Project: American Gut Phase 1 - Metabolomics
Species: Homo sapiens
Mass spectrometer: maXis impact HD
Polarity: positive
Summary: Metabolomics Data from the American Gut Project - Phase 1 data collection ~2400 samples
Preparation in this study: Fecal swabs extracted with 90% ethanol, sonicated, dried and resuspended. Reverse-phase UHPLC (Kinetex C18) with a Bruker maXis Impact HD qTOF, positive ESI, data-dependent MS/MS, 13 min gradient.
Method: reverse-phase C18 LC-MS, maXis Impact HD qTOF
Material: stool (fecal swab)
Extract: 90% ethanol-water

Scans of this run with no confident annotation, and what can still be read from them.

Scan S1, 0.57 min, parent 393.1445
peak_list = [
    (275.0804, 100, "C17H11N2O2+"),
    (193.0379, 40, "C10H6N2NaO+"),
    (175.0294, 32),
    (157.0194, 24),
    (293.0887, 18, "C15H14N2NaO3+"),
    (257.0705, 17, "C17H9N2O+"),
    (276.0867, 9),
    (273.0787, 8),
    (194.0409, 8),
    (339.1533, 4),
    (227.7774, 3),
    (277.0847, 3),
    (318.1260, 3)
]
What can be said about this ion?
Ion formula probably C20H22N2NaO5+. This scan alone may not settle the call. (p = 0.66)

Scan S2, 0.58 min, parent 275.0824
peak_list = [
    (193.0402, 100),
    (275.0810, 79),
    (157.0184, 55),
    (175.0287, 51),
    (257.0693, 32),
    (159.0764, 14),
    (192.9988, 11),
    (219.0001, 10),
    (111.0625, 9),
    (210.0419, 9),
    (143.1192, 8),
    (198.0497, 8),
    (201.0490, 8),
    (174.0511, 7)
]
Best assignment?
Ranked ion formulas (unconfirmed): C14H12FN2O3+ 0.36.

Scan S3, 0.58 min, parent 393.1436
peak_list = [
    (275.0815, 100, "C17H11N2O2+"),
    (175.0267, 30),
    (257.0700, 27, "C17H9N2O+"),
    (293.0874, 23, "C15H14N2NaO3+"),
    (193.0373, 14, "C10H6N2NaO+"),
    (157.0177, 9),
    (276.0854, 6),
    (277.0754, 6),
    (273.0729, 5, "C13H14NaO5+"),
    (113.1287, 4),
    (181.0316, 4),
    (195.0495, 3),
    (295.0919, 3)
]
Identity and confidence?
Ion formula probably C20H22N2NaO5+. This scan alone may not settle the call. (p = 0.69)

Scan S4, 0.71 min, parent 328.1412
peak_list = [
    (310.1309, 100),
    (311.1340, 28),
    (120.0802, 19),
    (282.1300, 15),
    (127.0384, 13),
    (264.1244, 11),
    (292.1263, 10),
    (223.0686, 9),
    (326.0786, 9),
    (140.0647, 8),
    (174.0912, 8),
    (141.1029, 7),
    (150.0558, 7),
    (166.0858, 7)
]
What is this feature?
Composition C15H22NO7+; not identified further. This scan alone may not settle the call.

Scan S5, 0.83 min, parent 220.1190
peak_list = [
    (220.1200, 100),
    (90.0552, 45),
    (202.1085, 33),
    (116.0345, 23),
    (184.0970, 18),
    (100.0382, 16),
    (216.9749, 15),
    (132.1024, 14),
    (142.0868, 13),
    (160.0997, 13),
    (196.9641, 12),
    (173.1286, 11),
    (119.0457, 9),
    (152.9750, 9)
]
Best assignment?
Neutral losses: H2O to 202.1085, 2 H2O to 184.0970. By mass alone: 142.0868 C7H12NO2+, 132.1024 C6H14NO2+, 116.0345 C4H6NO3+, 90.0552 C3H8NO2+.

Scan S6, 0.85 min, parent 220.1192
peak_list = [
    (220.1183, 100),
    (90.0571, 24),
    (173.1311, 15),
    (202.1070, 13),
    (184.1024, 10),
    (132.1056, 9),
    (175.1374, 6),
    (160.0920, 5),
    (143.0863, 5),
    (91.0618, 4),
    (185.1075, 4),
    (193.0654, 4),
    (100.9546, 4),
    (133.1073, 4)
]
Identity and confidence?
Composition C9H18NO5+; not identified further. This scan alone may not settle the call.

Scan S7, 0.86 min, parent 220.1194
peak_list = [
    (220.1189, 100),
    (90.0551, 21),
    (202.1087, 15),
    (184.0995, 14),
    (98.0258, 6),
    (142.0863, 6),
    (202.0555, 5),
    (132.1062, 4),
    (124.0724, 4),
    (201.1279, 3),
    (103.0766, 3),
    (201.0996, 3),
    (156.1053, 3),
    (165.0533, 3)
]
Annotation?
Composition C9H18NO5+; not identified further. This scan alone may not settle the call.

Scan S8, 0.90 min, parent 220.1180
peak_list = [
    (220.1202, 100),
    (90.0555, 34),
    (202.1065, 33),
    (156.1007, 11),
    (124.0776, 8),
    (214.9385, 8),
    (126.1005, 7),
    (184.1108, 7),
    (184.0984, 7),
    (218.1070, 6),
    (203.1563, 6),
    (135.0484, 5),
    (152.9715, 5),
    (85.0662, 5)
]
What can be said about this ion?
Neutral losses: H2O to 202.1065, CH2O2 + H2O to 156.1007. Ranked ion formulas (unconfirmed): C9H18NO5+ 0.87. Top candidate: [M+H]+ of C9H17NO5. Assuming C9H18NO5+: fragment formulas: 202.1065 C9H16NO4+, 156.1007 C8H14NO2+, 90.0555 C3H8NO2+. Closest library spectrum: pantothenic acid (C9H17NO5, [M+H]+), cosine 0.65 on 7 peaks; too weak to name it.

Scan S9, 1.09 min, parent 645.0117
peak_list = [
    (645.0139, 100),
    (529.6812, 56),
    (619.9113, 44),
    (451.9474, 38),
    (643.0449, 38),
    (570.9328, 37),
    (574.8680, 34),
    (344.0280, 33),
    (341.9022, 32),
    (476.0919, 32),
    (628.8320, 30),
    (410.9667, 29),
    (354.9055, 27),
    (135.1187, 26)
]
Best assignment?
Likely inorganic or metal-containing ion. (p = 0.65)

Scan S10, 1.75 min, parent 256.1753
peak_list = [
    (239.1497, 100, "C10H23O6+ (loss of NH3)"),
    (133.0873, 23),
    (240.1556, 15),
    (177.1120, 15, "C8H17O4+ from *CCOCCOCCOCCO"),
    (89.0601, 11, "C4H9O2+ from *CCOCCO"),
    (199.2154, 8),
    (111.1159, 7, "C8H15+"),
    (172.9458, 7),
    (187.0542, 7),
    (221.8936, 7),
    (112.1121, 6),
    (84.0833, 6),
    (248.0888, 6),
    (151.0993, 5)
]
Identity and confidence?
Likely pentaethylene glycol, OCCOCCOCCOCCOCCO (C10H22O6, [M+NH4]+). This scan alone may not settle the call. (p = 0.81).
Structure candidates for C10H22O6 [M+NH4]+, most likely first: pentaethylene glycol, OCCOCCOCCOCCOCCO, p=0.81; something else, p=0.19

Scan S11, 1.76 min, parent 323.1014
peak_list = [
    (277.0973, 100, "C17H13N2O2+ (loss of CH2O2)"),
    (295.1028, 22),
    (163.0314, 21),
    (145.0188, 20),
    (207.0560, 17, "C13H7N2O+"),
    (251.0788, 12),
    (233.0702, 9, "C15H9N2O+ (loss of C3H6O3)"),
    (202.1351, 9),
    (230.9098, 8),
    (259.1016, 8),
    (181.0224, 8),
    (296.1146, 8),
    (321.1507, 8),
    (134.9993, 7)
]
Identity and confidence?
Ion formula probably C18H15N2O4+. This scan alone may not settle the call. (p = 0.74)

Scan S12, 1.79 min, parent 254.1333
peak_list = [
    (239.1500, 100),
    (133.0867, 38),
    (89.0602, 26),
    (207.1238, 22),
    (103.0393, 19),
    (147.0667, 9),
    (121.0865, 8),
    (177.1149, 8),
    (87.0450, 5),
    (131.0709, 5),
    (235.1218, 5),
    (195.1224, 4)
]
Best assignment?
By mass alone: 121.0865 C5H13O3+, 103.0393 C4H7O3+, 89.0602 C4H9O2+.

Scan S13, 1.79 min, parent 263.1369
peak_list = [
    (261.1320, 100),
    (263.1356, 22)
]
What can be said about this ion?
Ion formula probably C12H20N2NaO3+. Another ion of the same compound would help confirm this.

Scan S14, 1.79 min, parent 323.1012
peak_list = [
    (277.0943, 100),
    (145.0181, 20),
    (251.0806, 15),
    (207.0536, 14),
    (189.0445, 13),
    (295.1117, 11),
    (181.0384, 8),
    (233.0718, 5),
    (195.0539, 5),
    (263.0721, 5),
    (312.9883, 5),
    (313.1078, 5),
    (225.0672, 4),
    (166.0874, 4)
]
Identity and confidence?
Ion formula probably C18H15N2O4+. This scan alone may not settle the call.

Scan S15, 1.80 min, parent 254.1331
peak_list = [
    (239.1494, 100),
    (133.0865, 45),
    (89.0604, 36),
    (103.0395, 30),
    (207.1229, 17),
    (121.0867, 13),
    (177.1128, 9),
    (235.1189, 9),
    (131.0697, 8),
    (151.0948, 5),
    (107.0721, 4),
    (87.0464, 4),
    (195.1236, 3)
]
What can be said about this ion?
Not annotated.

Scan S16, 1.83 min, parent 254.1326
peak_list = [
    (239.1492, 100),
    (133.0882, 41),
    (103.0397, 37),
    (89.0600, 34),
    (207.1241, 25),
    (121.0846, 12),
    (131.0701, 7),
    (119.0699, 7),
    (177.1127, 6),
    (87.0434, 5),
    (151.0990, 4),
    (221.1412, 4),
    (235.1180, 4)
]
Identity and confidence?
By mass alone: 119.0699 C5H11O3+, 87.0434 C4H7O2+.

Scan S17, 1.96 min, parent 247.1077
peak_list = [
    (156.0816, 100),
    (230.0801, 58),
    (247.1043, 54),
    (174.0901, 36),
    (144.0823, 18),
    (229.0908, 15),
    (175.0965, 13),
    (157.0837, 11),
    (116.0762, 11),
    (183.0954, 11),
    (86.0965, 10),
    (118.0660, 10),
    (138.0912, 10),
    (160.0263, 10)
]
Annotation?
Neutral losses: NH3 to 230.0801, C5H7NO3 to 118.0660.

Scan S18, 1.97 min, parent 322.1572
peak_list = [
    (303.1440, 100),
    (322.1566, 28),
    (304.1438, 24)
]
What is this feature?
Ion formula probably C19H20N3O2+. This scan alone may not settle the call.

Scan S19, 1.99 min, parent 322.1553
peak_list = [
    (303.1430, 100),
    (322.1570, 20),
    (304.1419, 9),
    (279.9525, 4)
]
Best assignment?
Ion formula probably C19H20N3O2+. This scan alone may not settle the call.

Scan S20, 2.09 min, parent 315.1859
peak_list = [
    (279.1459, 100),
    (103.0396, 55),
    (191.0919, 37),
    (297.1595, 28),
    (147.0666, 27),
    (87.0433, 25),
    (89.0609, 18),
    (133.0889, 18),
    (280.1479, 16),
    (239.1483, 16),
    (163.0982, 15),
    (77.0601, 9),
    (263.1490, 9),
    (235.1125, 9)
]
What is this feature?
By mass alone: 103.0396 C4H7O3+, 87.0433 C4H7O2+, 77.0601 C3H9O2+.

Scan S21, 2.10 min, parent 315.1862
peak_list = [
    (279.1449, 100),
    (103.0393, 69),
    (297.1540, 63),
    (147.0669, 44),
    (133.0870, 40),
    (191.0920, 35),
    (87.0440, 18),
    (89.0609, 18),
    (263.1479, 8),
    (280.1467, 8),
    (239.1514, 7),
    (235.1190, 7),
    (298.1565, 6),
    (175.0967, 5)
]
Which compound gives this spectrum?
By mass alone: 103.0393 C4H7O3+, 87.0440 C4H7O2+.

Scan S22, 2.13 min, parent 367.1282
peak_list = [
    (321.1222, 100, "C19H17N2O3+ (loss of CH2O2)"),
    (251.0800, 13, "C15H11N2O2+"),
    (277.0931, 13, "C14H15NO5+•"),
    (207.0520, 10, "C10H9NO4+•"),
    (348.6702, 7),
    (322.1256, 7),
    (233.0753, 5),
    (181.0405, 5),
    (130.0876, 5),
    (334.0905, 5),
    (350.1749, 5),
    (327.1573, 4),
    (359.0931, 4),
    (339.2251, 4)
]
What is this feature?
Ion C20H19N2O5+, likely [M+H]+ of C20H18N2O5; structure open. (p = 0.82)

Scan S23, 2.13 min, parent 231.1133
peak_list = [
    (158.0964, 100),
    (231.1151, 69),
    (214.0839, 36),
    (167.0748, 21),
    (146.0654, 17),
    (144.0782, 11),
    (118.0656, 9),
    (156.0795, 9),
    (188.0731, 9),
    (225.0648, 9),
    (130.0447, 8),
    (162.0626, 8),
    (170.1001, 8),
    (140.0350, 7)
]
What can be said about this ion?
By mass alone: 158.0964 C11H12N+, 118.0656 C8H8N+.

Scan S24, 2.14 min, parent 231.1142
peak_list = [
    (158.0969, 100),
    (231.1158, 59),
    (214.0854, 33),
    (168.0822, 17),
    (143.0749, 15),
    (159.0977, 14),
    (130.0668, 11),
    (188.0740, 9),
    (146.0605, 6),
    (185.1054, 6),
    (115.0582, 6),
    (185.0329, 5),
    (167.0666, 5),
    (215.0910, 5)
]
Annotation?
Ranked ion formulas (unconfirmed): C13H15N2O2+ 0.63. Top candidate: [M+H]+ of C13H14N2O2. Assuming C13H15N2O2+: fragments: 214.0854 C13H12NO2+, 158.0969 C11H12N+, 146.0605 C9H8NO+. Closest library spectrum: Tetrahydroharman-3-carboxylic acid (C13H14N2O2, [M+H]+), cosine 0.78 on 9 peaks; too weak to name it.

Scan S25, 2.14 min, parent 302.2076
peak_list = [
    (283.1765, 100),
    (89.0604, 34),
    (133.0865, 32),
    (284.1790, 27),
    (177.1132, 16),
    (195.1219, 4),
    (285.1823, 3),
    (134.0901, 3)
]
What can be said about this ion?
Reads as magnesium adduct ion (MgC16H31O2Na+). (p = 0.53)

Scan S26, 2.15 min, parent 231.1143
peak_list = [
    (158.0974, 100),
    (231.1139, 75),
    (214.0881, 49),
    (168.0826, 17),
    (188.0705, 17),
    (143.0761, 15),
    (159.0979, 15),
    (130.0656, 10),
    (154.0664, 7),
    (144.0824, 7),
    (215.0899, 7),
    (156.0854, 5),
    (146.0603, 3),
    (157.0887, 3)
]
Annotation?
Ion formula probably C13H15N2O2+. This scan alone may not settle the call.

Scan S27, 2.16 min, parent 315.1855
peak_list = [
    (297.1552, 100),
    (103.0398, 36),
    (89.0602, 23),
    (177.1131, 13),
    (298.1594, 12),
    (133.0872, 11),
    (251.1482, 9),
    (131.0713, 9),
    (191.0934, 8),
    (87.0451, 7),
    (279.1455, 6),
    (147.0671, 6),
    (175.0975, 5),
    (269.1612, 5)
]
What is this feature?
Reads as magnesium adduct ion (MgC15H31O3S+). (p = 0.50)

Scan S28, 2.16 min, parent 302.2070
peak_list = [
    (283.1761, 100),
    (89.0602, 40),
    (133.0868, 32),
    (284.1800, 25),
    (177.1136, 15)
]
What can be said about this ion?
Reads as magnesium adduct ion (MgC16H31O2Na+). (p = 0.53)

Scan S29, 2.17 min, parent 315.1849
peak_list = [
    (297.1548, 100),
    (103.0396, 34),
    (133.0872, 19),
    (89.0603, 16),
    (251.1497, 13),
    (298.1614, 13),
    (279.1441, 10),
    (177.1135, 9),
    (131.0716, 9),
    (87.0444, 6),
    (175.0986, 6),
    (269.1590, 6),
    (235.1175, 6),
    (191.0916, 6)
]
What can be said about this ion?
Reads as magnesium adduct ion (MgC15H31O3S+). (p = 0.50)
